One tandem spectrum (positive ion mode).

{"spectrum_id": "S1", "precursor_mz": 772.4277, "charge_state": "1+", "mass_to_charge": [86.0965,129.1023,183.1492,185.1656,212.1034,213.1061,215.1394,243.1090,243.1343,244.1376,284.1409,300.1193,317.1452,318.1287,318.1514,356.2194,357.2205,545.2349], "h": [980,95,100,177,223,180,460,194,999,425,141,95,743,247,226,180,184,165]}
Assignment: Fragments with one fitting formula: 129.1023 C6H13N2O+, 86.0965 C5H12N+. Possible markers: 86.0965 (leucine or isoleucine immonium). Eluted at 2.3 min.

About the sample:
Species: Bacillus subtilis
Acquired on: Q Exactive
Run details: material: whole cells; medium: LB
Study: Bacilus subtilis fungus interaction II
Repository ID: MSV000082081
